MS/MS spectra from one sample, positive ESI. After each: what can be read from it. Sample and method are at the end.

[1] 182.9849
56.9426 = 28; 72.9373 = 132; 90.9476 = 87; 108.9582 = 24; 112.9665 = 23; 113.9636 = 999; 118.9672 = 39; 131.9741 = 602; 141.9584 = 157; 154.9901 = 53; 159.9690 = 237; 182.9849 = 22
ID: Likely inorganic or metal-containing ion. Eluted at 773 s.

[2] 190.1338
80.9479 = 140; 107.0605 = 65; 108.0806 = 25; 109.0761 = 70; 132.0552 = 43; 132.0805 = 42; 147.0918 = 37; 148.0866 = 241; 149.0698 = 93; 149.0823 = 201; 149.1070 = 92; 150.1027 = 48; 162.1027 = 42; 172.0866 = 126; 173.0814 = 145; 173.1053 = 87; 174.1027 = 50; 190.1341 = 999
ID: Tentative composition C11H16N3+. Eluted at 767 s.

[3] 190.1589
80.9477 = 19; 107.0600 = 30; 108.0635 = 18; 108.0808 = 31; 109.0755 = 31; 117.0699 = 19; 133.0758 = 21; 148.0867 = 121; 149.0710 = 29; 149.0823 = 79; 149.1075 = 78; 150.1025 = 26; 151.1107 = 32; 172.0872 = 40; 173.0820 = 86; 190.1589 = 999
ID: No formula scored well. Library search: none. Eluted at 765 s.

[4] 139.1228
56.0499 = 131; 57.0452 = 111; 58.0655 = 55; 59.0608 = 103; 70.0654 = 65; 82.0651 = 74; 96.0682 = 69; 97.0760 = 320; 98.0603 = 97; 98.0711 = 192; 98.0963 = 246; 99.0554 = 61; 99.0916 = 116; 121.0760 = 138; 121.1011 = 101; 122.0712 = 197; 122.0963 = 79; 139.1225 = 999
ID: Tentative composition C8H15N2+. This spectrum alone may not be enough to confirm it. Eluted at 766 s.
Peak formulas, by exact mass: m/z 139.1225 C8H15N2+ precursor; m/z 122.0963 C8H12N+ (loss of NH3); m/z 99.0916 C5H11N2+ (loss of C3H4); m/z 98.0963 C6H12N+ (loss of C2H3N); m/z 97.0760 C5H9N2+ (loss of C3H6); m/z 82.0651 C5H8N+ (loss of C3H7N); m/z 70.0654 C4H8N+ (loss of C4H7N); m/z 59.0608 C2H7N2+ (loss of C6H8); m/z 58.0655 C3H8N+ (loss of C5H7N); m/z 57.0452 C2H5N2+ (loss of C6H10); m/z 56.0499 C3H6N+ (loss of C5H9N)

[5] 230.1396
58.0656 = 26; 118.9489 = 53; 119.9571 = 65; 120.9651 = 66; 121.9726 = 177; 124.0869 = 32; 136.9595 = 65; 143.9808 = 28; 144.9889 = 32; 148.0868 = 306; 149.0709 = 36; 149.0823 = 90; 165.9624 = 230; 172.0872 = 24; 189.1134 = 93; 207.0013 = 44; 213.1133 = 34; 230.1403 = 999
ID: Tentative composition C12H16N5+. Eluted at 769 s.

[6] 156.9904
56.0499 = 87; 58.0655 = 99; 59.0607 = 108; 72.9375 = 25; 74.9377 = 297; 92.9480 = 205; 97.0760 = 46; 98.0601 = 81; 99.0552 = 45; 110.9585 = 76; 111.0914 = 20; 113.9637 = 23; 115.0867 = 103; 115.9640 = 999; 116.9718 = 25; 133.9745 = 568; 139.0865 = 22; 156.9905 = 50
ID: Likely inorganic or metal-containing ion. Eluted at 772 s.

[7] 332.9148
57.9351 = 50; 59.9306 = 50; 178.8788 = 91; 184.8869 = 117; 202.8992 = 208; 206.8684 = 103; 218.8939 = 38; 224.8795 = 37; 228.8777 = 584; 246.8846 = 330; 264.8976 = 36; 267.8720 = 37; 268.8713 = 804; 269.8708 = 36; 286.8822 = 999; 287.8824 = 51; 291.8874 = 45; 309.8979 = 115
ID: Likely inorganic or metal-containing ion. Eluted at 772 s.

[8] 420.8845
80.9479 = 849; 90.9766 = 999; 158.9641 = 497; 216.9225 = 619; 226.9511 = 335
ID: Likely inorganic or metal-containing ion. Eluted at 769 s.

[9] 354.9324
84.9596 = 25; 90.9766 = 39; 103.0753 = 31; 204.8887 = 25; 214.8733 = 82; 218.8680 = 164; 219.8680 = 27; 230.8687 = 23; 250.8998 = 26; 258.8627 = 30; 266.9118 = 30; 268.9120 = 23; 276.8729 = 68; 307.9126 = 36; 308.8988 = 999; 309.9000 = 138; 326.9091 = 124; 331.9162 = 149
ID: Likely inorganic or metal-containing ion. Eluted at 772 s.

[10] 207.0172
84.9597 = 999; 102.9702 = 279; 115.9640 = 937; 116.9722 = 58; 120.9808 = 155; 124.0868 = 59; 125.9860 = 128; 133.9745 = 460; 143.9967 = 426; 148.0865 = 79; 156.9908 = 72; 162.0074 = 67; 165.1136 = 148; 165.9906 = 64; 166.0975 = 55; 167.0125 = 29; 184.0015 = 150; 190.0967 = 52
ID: Likely inorganic or metal-containing ion. Eluted at 772 s.

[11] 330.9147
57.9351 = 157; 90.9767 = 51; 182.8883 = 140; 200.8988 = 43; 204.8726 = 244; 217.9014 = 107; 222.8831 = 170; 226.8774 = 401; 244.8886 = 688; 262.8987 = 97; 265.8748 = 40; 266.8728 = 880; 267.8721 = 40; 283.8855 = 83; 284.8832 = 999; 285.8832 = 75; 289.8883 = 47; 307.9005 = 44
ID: Likely inorganic or metal-containing ion. Eluted at 772 s.

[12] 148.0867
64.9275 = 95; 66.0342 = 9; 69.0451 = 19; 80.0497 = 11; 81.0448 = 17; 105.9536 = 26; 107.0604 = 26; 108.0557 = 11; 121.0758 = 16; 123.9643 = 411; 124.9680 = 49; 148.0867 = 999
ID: Ion C8H10N3+, likely [M+H]+ of C8H9N3; structure open. Eluted at 769 s.

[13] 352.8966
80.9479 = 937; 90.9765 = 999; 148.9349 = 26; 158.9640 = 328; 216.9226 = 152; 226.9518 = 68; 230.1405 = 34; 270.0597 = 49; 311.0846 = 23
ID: Likely inorganic or metal-containing ion. Eluted at 767 s.

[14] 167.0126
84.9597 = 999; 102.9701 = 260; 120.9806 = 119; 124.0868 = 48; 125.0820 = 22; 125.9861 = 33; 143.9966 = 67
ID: Likely inorganic or metal-containing ion. Eluted at 773 s.

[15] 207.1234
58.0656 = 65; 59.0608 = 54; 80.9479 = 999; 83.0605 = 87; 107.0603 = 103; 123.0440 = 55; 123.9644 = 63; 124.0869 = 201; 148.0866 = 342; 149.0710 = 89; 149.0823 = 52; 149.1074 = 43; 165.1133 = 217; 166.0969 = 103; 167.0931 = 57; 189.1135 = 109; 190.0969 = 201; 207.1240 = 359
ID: Ion C10H15N4O+, likely [M+H]+ of C10H14N4O; structure open. Eluted at 767 s.
Peak formulas, by exact mass: m/z 207.1240 C10H15N4O+ precursor; m/z 190.0969 C10H12N3O+ (loss of NH3); m/z 189.1135 C10H13N4+ (loss of H2O); m/z 167.0931 C7H11N4O+ (loss of C3H4); m/z 166.0969 C8H12N3O+ (loss of C2H3N); m/z 165.1133 C8H13N4+ (loss of C2H2O); m/z 149.1074 C9H13N2+ (loss of CH2N2O); m/z 149.0823 C7H9N4+ (loss of C3H6O); m/z 149.0710 C8H9N2O+ (loss of C2H6N2); m/z 148.0866 C8H10N3+ (loss of C2H5NO); m/z 124.0869 C6H10N3+ (loss of C4H5NO); m/z 107.0603 C6H7N2+ (loss of C4H8N2O); m/z 83.0605 C4H7N2+ (loss of C6H8N2O); m/z 59.0608 C2H7N2+ (loss of C8H8N2O); m/z 58.0656 C3H8N+ (loss of C7H7N3O)

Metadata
Species: Homo sapiens
Mass spectrometer: Q Exactive
Dose: dilution factor 0.25
Extract: 80% ethanol
Method: C18 Polar column, Q Exactive, LC-MS/MS
Material: serum (NIST SRM 1950)
Title: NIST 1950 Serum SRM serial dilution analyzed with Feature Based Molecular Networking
Tags: Benchmark
